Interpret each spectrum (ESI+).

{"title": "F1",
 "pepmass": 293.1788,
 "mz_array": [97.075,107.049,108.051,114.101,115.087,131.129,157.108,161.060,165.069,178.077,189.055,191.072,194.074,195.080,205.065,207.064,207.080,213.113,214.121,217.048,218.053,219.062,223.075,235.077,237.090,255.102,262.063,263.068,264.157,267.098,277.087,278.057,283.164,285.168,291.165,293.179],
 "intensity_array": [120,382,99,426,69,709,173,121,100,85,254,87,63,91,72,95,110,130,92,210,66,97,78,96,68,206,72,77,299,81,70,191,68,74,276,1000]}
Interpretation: By mass alone: 131.129 C5H15N4+, 114.101 C5H12N3+. Elutes at 2.4 min.

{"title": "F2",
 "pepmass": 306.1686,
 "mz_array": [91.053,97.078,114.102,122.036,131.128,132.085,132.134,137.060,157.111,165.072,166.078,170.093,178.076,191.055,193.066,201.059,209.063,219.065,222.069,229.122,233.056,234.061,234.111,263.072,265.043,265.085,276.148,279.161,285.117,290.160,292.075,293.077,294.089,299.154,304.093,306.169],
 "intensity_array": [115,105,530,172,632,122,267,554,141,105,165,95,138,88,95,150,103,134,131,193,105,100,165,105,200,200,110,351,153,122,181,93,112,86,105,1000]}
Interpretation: Tentative composition C17H24NO4+. A better scan would help confirm this. Some main peaks are unassigned, so the spectrum may be mixed. Elutes at 2.4 min.

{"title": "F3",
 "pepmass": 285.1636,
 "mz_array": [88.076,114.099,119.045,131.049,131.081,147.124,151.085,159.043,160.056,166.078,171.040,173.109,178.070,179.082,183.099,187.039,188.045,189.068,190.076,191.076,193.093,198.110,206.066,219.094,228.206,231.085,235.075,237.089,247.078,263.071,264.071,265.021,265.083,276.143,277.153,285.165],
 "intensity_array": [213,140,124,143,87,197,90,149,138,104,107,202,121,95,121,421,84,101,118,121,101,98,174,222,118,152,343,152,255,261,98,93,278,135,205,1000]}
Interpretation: By mass alone: 147.124 C5H15N4O+, 131.081 C5H11N2O2+, 88.076 C4H10NO+. Elutes at 2.4 min.

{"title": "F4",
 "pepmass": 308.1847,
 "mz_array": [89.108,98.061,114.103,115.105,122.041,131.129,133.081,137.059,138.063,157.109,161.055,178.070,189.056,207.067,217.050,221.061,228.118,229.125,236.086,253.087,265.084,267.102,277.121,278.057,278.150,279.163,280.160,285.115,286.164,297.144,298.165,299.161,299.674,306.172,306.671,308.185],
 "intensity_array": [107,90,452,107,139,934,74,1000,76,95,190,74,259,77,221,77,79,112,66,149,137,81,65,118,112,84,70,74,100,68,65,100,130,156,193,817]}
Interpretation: Tentative composition C17H26NO4+. Elutes at 2.4 min.

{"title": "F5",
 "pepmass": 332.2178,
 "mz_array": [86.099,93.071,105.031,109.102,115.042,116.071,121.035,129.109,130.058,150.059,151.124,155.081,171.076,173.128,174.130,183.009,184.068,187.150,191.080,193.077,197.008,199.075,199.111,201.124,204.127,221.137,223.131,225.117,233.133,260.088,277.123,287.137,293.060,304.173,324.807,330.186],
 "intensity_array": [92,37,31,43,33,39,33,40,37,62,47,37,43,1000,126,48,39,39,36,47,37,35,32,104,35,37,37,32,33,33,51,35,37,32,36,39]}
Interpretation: Likely formula C15H29N3O5 ([M+H]+, ion C15H30N3O5+). Elutes at 2.5 min.
Chance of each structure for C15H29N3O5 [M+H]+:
Ser-Ile-Ile, CCC(C)C(NC(=O)C(NC(=O)C(N)CO)C(C)CC)C(=O)O 20%
Thr-Val-Ile, CCC(C)C(NC(=O)C(NC(=O)C(N)C(C)O)C(C)C)C(=O)O 14%
Ser-Ile-Leu, CCC(C)C(NC(=O)C(N)CO)C(=O)NC(CC(C)C)C(=O)O 9%
Ser-Leu-Leu, CC(C)CC(NC(=O)C(CC(C)C)NC(=O)C(N)CO)C(=O)O 9%
Thr-Val-Leu, CC(C)CC(NC(=O)C(NC(=O)C(N)C(C)O)C(C)C)C(=O)O 9%
not listed 39%
Fragment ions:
109.102 C8H13+
171.076 C7H11N2O3+
173.128 C8H17N2O2+
201.124 C9H17N2O3+

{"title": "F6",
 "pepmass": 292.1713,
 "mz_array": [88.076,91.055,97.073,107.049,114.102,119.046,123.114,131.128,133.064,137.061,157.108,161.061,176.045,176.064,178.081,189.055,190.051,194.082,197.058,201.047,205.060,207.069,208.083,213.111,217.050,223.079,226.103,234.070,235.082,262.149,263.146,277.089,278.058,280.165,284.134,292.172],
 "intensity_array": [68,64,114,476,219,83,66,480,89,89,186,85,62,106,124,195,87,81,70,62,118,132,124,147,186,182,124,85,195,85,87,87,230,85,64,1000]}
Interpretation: By mass alone: 157.108 C6H13N4O+, 131.128 C5H15N4+, 91.055 C7H7+, 88.076 C4H10NO+. Elutes at 2.5 min.

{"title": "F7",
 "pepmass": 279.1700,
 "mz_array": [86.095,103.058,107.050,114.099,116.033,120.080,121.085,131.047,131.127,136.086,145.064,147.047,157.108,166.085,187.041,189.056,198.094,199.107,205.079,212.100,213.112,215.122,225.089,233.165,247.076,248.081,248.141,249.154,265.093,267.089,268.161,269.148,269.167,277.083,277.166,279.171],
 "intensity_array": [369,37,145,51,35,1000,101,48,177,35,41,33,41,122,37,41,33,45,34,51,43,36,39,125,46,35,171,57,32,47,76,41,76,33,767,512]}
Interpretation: Likely formula C15H22N2O3 ([M+H]+, ion C15H23N2O3+). Elutes at 2.5 min.

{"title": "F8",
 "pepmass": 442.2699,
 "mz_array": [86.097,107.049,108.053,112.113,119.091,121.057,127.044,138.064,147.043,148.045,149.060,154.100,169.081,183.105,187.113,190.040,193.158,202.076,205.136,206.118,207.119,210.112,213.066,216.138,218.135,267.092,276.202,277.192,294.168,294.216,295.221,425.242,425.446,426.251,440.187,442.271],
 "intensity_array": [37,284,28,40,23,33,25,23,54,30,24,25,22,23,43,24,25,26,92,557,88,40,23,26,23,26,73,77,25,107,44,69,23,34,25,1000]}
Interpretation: Likely formula C25H35N3O4 ([M+H]+, ion C25H36N3O4+). Elutes at 2.5 min.
Chance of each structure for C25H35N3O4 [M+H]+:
NCCCCN(CCCNC(=O)CCc1ccc(O)cc1)C(=O)CCc1ccc(O)cc1 (in silico) 11%
O=C(CCc1ccc(O)cc1)NCCCCNCCCNC(=O)CCc1ccc(O)cc1 (in silico) 5%
not listed 84%
Fragment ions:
86.097 C5H12N+
107.049 C7H7O+
112.113 C7H14N+
147.043 C9H7O2+
149.060 C9H9O2+
193.158 C13H21O+
206.118 C12H16NO2+
210.112 C11H16NO3+
213.066 C12H9N2O2+
216.138 C14H18NO+
277.192 C16H25N2O2+
294.168 C16H24NO4+
294.216 C16H28N3O2+
425.242 C25H33N2O4+ loss of NH3
442.271 C25H36N3O4+ (precursor)

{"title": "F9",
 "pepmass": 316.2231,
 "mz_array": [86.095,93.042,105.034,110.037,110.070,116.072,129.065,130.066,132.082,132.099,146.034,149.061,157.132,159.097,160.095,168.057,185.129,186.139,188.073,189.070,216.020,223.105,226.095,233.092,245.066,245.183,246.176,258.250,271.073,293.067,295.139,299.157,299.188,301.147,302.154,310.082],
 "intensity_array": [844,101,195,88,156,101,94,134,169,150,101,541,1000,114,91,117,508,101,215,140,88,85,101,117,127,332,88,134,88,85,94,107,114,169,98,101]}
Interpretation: Tentative composition C15H30N3O4+. Elutes at 2.5 min.
Chance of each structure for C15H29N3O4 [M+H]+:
Ala-Leu-Leu, CC(C)CC(NC(=O)C(CC(C)C)NC(=O)C(C)N)C(=O)O 10%
Leu-Ala-Leu, CC(C)CC(N)C(=O)NC(C)C(=O)NC(CC(C)C)C(=O)O 7%
Ala-Ile-Ile, CCC(C)C(NC(=O)C(NC(=O)C(C)N)C(C)CC)C(=O)O 7%
Ala-Ile-Leu, CCC(C)C(NC(=O)C(C)N)C(=O)NC(CC(C)C)C(=O)O 6%
Ile-Ala-Ile, CCC(C)C(N)C(=O)NC(C)C(=O)NC(C(=O)O)C(C)CC 4%
not listed 66%
Fragment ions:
86.095 C5H12N+
105.034 C7H5O+
110.070 C5H8N3+
129.065 C5H9N2O2+
157.132 C8H17N2O+
185.129 C9H17N2O2+
186.139 C14H18+•

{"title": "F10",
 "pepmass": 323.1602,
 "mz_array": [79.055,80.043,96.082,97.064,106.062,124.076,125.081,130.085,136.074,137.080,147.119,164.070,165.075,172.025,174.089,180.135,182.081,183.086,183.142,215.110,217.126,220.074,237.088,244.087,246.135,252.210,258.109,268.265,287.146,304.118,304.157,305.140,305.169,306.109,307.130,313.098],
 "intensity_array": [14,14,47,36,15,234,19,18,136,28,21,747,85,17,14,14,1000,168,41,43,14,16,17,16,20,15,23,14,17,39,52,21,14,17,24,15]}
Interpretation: Tentative composition C16H23N2O5+. Elutes at 2.5 min.
Fragment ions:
124.076 C7H10NO+
136.074 C8H10NO+
164.070 C9H10NO2+
182.081 C9H12NO3+

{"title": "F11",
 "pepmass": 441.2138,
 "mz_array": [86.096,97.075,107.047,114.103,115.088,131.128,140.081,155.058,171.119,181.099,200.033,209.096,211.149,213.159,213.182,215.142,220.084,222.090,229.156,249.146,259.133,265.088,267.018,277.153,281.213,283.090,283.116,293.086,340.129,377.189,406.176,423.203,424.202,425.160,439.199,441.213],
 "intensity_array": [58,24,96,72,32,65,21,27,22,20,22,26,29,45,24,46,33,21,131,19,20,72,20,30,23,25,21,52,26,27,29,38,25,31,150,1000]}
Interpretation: Tentative composition C23H29N4O5+. Elutes at 2.6 min.
Fragment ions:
86.096 C5H12N+
97.075 C5H9N2+
107.047 C5H5N3+•
114.103 C5H12N3+
131.128 C5H15N4+
140.081 C6H10N3O+
155.058 C7H9NO3+•
200.033 C11H6NO3+
209.096 C15H13O+
211.149 C16H19+
213.159 C11H21N2O2+
215.142 C15H19O+
220.084 C11H12N2O3+•
222.090 C15H12NO+
229.156 C11H21N2O3+
249.146 C10H21N2O5+
259.133 C16H19O3+
265.088 C20H11N+•
277.153 C15H21N2O3+
281.213 C20H27N+•
283.116 C12H17N3O5+•
340.129 C18H18N3O4+
406.176 C23H24N3O4+ loss of H2O + NH3
423.203 C23H27N4O4+ loss of H2O
441.213 C23H29N4O5+ (precursor)

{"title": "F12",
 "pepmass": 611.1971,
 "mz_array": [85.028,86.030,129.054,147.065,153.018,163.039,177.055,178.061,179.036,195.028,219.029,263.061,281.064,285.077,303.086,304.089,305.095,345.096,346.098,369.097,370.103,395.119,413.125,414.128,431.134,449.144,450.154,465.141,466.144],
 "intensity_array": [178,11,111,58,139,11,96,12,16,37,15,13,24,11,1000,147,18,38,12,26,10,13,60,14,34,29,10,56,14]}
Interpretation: [M+H]+ of C28H34O15; a weak lead is Hesperidin, COc1ccc(C2CC(=O)c3c(O)cc(OC4OC(COC5OC(C)C(O)C(O)C5O)C(O)C(O)C4O)cc3O2)cc1O or something close to it. Elutes at 2.7 min.
Chance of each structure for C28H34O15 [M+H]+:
Hesperidin, COc1ccc(C2CC(=O)c3c(O)cc(OC4OC(COC5OC(C)C(O)C(O)C5O)C(O)C(O)C4O)cc3O2)cc1O 51%
Neohesperidin, COc1ccc(C2CC(=O)c3c(O)cc(OC4OC(CO)C(O)C(O)C4OC4OC(C)C(O)C(O)C4O)cc3O2)cc1O 15%
not listed 34%
Fragment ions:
85.028 C4H5O2+
129.054 C6H9O3+
147.065 C6H11O4+
153.018 C7H5O4+
177.055 C10H9O3+
303.086 C16H15O6+
413.125 C22H21O8+
465.141 C22H25O11+

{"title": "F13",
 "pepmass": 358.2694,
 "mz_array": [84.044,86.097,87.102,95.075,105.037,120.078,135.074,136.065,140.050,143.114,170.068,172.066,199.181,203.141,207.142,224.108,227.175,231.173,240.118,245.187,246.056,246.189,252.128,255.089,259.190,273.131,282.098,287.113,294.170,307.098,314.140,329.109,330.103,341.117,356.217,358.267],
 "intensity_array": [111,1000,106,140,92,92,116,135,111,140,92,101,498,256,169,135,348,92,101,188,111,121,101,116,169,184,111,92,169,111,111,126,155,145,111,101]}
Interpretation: Tentative composition C18H36N3O4+. Some main peaks are unassigned, so the spectrum may be mixed. Elutes at 2.7 min.

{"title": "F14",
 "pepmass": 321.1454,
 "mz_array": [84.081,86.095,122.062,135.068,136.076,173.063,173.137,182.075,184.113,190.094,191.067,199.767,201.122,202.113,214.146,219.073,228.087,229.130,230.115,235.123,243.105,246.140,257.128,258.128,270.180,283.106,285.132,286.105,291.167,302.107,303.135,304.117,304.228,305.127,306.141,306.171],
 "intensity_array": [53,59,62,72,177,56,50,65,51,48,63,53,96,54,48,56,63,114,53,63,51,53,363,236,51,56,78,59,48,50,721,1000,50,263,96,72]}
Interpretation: Tentative composition C16H21N2O5+. Elutes at 2.7 min.
Fragment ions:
84.081 C5H10N+
136.076 C8H10NO+
184.113 C13H14N+
191.067 C6H11N2O5+
228.087 C10H14NO5+ loss of C6H7N
257.128 C15H17N2O2+ loss of CH2O2 + H2O
286.105 C16H16NO4+ loss of H2O + NH3
303.135 C16H19N2O4+ loss of H2O
304.117 C16H18NO5+ loss of NH3
305.127 C16H19NO5+•

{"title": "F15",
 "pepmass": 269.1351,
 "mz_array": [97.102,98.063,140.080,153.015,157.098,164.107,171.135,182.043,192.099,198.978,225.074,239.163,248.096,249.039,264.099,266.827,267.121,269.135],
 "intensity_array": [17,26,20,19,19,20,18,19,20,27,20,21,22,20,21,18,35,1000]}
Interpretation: Tentative composition C12H22NaO5+. This ion alone may not settle the call. Elutes at 2.7 min.

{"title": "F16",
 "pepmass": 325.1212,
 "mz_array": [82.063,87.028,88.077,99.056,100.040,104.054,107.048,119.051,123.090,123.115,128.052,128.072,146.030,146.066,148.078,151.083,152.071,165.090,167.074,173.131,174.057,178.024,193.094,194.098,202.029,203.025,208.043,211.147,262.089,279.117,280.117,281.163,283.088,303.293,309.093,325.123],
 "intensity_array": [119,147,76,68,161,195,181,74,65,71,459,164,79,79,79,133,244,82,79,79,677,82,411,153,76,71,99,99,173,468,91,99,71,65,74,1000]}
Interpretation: Tentative composition C15H21N2O4S+. Elutes at 2.7 min.
Fragment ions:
100.040 C4H6NO2+
104.054 C4H10NS+
107.048 C7H7O+
128.052 C6H10NS+
152.071 C8H10NO2+
165.090 C10H13O2+
167.074 C6H15O3S+
174.057 C7H12NO2S+
202.029 C8H10O4S+•
203.025 C7H9NO4S+•
208.043 C10H10NO2S+
262.089 C14H16NO2S+ loss of CH5NO2
279.117 C14H19N2O2S+ loss of CH2O2
283.088 C13H17NO4S+•
325.123 C15H21N2O4S+ (precursor)
